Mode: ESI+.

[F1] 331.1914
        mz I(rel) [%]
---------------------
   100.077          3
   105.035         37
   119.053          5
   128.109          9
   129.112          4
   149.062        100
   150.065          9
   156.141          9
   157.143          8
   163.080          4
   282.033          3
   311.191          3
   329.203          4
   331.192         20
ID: Ion formula probably C20H27O4+. This scan alone may not settle the call. Much of the strong signal is not assigned to this ion. tR 386 s.

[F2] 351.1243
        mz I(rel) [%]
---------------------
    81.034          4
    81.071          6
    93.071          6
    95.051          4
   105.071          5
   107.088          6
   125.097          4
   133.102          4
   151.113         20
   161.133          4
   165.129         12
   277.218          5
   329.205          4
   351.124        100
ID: [M+Na]+ of C19H20O5; best candidate, uncertain: 2-(2-benzoyloxyethoxy)ethyl 4-methylbenzoate, Cc1ccc(C(=O)OCCOCCOC(=O)c2ccccc2)cc1. Another ion of the same compound would help confirm this. Estimated probability 0.52. tR 380 s.
Peaks: m/z 351.124 C19H20NaO5+ precursor; m/z 165.129 C11H17O+; m/z 161.133 C12H17+; m/z 151.113 C10H15O+; m/z 133.102 C10H13+; m/z 125.097 C8H13O+; m/z 105.071 C8H9+; m/z 93.071 C7H9+; m/z 81.071 C6H9+; m/z 81.034 C5H5O+

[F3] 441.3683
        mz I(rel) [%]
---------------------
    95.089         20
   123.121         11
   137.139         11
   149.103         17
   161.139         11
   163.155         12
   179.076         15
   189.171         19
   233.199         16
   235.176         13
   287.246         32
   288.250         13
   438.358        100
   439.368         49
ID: Ion formula probably C30H49O2+. This scan alone may not settle the call. tR 533 s.

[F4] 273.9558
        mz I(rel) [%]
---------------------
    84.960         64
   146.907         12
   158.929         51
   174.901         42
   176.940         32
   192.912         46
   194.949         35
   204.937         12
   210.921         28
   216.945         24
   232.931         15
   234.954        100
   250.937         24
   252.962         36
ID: Reads as inorganic or metal-containing ion. Estimated probability 0.80. tR 743 s.

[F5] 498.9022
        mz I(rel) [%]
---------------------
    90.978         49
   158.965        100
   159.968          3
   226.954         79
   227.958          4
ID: Probably not a sample metabolite as such: salt cluster ion, C7H3O10F6Na6+. Estimated probability 0.96. tR 731 s.

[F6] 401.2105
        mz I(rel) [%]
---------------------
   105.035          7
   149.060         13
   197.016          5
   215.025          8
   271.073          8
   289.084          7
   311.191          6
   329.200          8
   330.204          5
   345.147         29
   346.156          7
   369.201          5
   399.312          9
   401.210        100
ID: Losses from the precursor: C4H8 to 345.147. No confident formula. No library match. tR 381 s.

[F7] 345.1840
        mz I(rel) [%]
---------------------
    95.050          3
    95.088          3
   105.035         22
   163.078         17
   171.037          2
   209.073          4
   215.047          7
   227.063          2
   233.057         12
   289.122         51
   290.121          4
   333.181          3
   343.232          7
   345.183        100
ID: Ion formula probably C15H31NaO5P+. This scan alone may not settle the call. tR 385 s.

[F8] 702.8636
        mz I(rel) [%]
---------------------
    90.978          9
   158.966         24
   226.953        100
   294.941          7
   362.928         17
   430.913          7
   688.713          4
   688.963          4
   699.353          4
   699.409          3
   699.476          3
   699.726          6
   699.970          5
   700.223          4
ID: Probably not a sample metabolite as such: salt cluster ion, C7H14O21P2Na9+. Estimated probability 0.82. tR 729 s.

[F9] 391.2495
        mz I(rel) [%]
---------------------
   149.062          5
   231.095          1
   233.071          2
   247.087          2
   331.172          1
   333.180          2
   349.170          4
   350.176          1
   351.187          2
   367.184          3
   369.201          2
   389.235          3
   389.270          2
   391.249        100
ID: Ion formula probably C21H36NaO5+. Another ion of the same compound would help confirm this. tR 375 s.

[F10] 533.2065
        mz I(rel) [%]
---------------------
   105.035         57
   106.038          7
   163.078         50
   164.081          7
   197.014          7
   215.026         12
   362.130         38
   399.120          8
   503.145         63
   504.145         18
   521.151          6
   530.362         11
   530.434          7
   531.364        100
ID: Ion formula probably C26H26FN8O4+. This spectrum alone may not be enough to confirm it. tR 397 s.

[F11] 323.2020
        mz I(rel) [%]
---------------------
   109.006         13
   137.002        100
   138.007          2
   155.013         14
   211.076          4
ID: Ion formula probably C15H32O5P+. This scan alone may not settle the call. Much of the strong signal is not assigned to this ion. tR 387 s.

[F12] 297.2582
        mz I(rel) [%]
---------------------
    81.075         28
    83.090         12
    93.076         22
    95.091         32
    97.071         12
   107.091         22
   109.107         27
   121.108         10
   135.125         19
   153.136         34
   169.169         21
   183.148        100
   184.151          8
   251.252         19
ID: Losses from the precursor: CH2O2 to 251.252. No confident formula. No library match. tR 424 s.

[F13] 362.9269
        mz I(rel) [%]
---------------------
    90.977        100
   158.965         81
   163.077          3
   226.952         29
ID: Probably not a sample metabolite as such: salt cluster ion, C2H9O10SNa6+. Estimated probability 0.97. tR 733 s.

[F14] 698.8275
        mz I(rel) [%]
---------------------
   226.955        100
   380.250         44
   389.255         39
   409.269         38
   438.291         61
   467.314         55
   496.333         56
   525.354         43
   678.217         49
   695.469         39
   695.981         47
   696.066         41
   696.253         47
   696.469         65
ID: Reads as inorganic or metal-containing ion. This scan alone may not settle the call. Estimated probability 0.70. tR 720 s.

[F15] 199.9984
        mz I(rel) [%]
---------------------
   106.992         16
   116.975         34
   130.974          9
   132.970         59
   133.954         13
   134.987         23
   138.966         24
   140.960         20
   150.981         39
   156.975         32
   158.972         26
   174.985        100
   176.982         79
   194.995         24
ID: Reads as inorganic or metal-containing ion. Estimated probability 0.80. tR 751 s.

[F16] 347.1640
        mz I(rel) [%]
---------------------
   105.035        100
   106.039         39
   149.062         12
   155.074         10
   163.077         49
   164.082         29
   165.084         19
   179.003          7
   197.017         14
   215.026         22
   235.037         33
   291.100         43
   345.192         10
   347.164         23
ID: Losses from the precursor: C4H8 to 291.100. Ranked ion formulas (unconfirmed): C15H27N2O5S+ (score 0.08, explains 78%). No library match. tR 392 s.

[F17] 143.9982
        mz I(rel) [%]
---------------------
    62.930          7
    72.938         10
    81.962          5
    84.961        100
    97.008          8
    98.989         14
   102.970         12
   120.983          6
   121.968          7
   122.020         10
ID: Reads as inorganic or metal-containing ion. Estimated probability 0.80. tR 742 s.

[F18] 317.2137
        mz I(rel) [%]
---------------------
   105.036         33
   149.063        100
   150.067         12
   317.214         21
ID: Ranked ion formulas (unconfirmed): C17H33O3S+ (score 0.70, explains 74%). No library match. tR 408 s.

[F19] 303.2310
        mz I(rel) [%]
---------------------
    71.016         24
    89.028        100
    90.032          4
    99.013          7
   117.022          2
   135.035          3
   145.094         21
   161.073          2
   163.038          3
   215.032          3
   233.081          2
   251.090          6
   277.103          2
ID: Ion formula probably C18H32NaO2+. Another ion of the same compound would help confirm this. Much of the strong signal is not assigned to this ion. tR 447 s.

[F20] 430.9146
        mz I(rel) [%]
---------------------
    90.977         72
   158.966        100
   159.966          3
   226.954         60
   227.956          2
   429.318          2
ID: Reads as inorganic or metal-containing ion. Estimated probability 0.80. tR 731 s.

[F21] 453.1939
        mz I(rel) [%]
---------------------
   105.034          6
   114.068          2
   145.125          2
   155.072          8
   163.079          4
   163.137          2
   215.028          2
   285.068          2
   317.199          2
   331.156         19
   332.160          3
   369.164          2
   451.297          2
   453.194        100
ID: Ion formula probably C24H30NaO7+. This scan alone may not settle the call. Estimated probability 0.68. tR 401 s.
Ranked candidates for C24H30O7 [M+Na]+: CC(COCCOCCOCC(C)OC(=O)c1ccccc1)OC(=O)c1ccccc1 (16%); other (84%)
Peaks: m/z 453.194 C24H30NaO7+ precursor; m/z 369.164 C20H26NaO5+; m/z 331.156 C19H23O5+; m/z 105.034 C7H5O+

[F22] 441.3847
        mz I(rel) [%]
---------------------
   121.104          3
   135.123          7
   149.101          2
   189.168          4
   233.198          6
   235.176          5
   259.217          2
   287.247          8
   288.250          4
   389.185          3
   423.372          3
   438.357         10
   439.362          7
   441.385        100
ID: Ion formula probably C29H49N2O+. tR 534 s.

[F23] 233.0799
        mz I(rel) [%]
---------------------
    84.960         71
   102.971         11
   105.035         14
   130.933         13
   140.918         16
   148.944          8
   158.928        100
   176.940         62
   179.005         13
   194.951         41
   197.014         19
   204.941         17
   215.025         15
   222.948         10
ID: Reads as inorganic or metal-containing ion. Estimated probability 0.80. tR 739 s.

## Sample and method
Organism or sample type: Homo sapiens
Mass spectrometer: impact
Study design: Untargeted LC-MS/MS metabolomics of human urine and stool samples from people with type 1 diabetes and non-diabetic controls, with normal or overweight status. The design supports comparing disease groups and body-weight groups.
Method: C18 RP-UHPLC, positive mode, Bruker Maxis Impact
Material: Urine
Project: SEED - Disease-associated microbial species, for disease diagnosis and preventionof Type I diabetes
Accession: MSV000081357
